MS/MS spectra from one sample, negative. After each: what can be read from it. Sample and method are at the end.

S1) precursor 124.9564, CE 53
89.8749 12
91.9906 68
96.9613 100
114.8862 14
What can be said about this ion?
Likely inorganic or metal-containing ion. It comes off at 5.5 min.

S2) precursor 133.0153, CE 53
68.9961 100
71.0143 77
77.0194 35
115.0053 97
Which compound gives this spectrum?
Tentative composition C5HN4O-. A better scan would help confirm this. Much of the strong signal is not assigned to this ion. The spectrum may be mixed. It comes off at 5.9 min.

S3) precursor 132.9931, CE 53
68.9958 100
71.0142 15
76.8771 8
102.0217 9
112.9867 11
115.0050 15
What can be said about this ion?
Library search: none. No formula scored well. By mass alone: 71.0142 C3H3O2-. The spectrum may be mixed. It comes off at 5.5 min.

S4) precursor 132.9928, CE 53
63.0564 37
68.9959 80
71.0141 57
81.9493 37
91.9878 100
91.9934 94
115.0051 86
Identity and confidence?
Tentative composition C7HO3-. A better scan would help confirm this. Much of the strong signal is not assigned to this ion. The spectrum may be mixed. It comes off at 5.9 min.

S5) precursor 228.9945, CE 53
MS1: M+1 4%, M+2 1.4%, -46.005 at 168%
53.0332 10
68.9958 100 CF3-
69.2740 12
69.6967 13
69.9993 20
96.4630 13
141.4416 12
Identity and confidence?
The ion is C4H3F6O4-. A better scan would help confirm this. It comes off at 5.8 min.

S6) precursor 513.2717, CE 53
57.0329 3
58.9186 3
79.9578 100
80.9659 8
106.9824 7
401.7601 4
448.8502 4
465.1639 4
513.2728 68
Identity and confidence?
Ion C26H42NO7S-, likely [M-H]- of C26H43NO7S; structure open. The selected precursor is its M+1 isotope peak. It comes off at 5.9 min.

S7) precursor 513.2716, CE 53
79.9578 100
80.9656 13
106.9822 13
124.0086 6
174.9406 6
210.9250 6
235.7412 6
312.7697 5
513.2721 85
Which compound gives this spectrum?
Ion C26H42NO7S-, likely [M-H]- of C26H43NO7S; structure open. The selected precursor is its M+1 isotope peak. It comes off at 5.5 min.

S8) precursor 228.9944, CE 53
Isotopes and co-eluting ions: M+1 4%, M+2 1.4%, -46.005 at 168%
68.9959 100 CF3-
112.9871 28
182.9897 6 C3HF6O2- loss of CH2O2
What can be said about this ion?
Tentative composition C4H3F6O4-. It comes off at 5.8 min.

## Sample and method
Organism or sample type: Mus musculus
Mass spectrometer: Thermo Q Exactive Orbitrap
Material: duodenum intestinal content
Treatment: intracerebroventricular leptin
Dose: 3 µg per mouse
Time: 4 h after injection
Sample: treatment group: Leptin; chromatography: HILIC; Merck SeQuant ZIC-HILIC (150 x 2.1 mm, 5 µm)
Study: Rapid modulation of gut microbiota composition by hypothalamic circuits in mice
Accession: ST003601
